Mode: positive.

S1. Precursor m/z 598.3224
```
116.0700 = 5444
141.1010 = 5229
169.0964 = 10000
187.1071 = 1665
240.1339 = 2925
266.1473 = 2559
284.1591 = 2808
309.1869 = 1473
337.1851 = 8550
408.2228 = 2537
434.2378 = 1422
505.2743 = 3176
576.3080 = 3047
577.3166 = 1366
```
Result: Small ions: 116.0700 C5H10NO2+. tR 3.4 min.

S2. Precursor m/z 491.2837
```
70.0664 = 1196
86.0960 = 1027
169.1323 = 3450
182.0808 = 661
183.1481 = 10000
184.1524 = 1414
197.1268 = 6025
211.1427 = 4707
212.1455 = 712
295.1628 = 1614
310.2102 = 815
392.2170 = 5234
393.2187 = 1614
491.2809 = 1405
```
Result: Likely formula C25H38N4O6 ([M+H]+, ion C25H39N4O6+). tR 3.5 min.

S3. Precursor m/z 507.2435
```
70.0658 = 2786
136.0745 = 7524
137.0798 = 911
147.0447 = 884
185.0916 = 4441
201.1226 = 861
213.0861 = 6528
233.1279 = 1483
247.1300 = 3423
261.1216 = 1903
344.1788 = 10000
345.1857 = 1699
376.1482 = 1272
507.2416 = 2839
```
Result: Small ions: 70.0658 C4H8N+. Often a marker: 70.0658 (proline immonium); isomers are possible. tR 3.6 min.

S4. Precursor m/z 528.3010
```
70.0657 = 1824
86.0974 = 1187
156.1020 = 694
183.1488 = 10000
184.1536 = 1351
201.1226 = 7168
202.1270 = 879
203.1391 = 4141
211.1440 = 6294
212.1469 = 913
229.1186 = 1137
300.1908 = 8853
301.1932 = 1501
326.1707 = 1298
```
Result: Small ions: 156.1020 C8H14NO2+, 70.0657 C4H8N+. Often a marker: 70.0657 (proline immonium); isomers are possible. tR 3.8 min.

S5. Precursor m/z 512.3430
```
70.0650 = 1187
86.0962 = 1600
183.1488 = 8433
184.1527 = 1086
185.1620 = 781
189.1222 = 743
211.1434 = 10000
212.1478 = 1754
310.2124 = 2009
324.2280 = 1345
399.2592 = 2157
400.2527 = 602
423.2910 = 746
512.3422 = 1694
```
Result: Small ions: 86.0962 C5H12N+, 70.0650 C4H8N+. Often a marker: 86.0962 (leucine or isoleucine immonium); isomers are possible. tR 3.8 min.

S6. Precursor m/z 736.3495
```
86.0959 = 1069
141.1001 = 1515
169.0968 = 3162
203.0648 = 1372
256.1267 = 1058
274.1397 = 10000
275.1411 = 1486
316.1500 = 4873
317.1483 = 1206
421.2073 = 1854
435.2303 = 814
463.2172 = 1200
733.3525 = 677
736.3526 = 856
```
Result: Small ions: 86.0959 C5H12N+. tR 3.8 min.

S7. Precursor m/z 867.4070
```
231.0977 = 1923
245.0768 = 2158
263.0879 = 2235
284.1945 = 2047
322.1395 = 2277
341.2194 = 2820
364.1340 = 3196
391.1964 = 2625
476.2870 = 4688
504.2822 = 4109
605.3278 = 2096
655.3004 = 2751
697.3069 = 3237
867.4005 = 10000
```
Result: Not annotated. tR 3.8 min.

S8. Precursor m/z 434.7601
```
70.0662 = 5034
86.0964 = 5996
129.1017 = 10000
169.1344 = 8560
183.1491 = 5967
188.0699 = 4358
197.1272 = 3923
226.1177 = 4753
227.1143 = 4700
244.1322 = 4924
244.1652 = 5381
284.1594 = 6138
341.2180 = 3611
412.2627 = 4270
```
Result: Small ions: 169.1344 C9H17N2O+, 86.0964 C5H12N+. Often a marker: 86.0964 (leucine or isoleucine immonium); isomers are possible. tR 3.8 min.

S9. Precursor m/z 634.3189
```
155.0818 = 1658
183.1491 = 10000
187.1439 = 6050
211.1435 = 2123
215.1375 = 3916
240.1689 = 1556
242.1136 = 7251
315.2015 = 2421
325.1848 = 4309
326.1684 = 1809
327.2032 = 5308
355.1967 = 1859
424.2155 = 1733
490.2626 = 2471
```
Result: Small ions: 155.0818 C7H11N2O2+. tR 3.9 min.

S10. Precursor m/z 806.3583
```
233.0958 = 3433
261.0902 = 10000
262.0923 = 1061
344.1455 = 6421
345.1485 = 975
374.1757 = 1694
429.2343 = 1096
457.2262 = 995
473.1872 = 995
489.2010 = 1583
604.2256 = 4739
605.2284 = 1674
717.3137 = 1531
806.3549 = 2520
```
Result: Tentative composition C33H56N7O14S+. Estimated probability 0.69. tR 3.9 min.
Peak formulas, by exact mass: 604.2256 = C19H38N7O13S+ | 717.3137 = C30H49N6O12S+ loss of C3H7NO2 | 806.3549 = C33H56N7O14S+ precursor

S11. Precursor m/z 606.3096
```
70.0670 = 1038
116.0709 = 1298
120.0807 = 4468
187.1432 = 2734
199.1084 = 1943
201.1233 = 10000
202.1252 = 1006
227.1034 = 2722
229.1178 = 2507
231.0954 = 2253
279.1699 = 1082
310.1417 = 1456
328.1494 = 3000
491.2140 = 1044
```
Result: Small ions: 120.0807 C8H10N+, 116.0709 C5H10NO2+. Often a marker: 120.0807 (phenylalanine immonium); isomers are possible. tR 4.0 min.

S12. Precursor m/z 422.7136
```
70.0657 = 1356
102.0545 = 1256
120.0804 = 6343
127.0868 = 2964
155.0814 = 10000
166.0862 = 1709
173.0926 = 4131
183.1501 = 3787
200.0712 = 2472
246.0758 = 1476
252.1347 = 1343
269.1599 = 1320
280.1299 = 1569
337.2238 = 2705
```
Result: Small ions: 173.0926 C7H13N2O3+, 155.0814 C7H11N2O2+, 127.0868 C6H11N2O+, 120.0804 C8H10N+, 102.0545 C4H8NO2+, 70.0657 C4H8N+. Often a marker: 120.0804 (phenylalanine immonium); isomers are possible. tR 4.0 min.

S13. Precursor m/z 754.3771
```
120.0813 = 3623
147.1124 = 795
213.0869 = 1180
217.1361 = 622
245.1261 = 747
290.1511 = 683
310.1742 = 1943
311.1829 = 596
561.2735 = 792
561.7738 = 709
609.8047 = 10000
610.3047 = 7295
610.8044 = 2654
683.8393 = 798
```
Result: Small ions: 147.1124 C6H15N2O2+, 120.0813 C8H10N+. Often a marker: 120.0813 (phenylalanine immonium); isomers are possible. tR 4.1 min.

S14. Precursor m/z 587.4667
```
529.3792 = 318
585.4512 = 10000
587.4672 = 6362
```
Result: Tentative composition C37H63O5+. tR 11.4 min.

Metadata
Source given for the study: food metagenome
Instrument: maXis
Preparation in this study: Ethanol-water (19:1) extraction using FoodOmics protocol; sulfadimethoxine internal standard; C18 reverse-phase UHPLC; Bruker maXis Impact HD, ESI positive, MS and MS/MS.
Sample: method: C18 RP-UHPLC, positive ESI, maXis Impact; extract: ethanol-water (19:1); material: ground meat; strain: conventional ground beef
Title: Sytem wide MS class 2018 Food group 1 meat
Tags: meat, food, GFOP
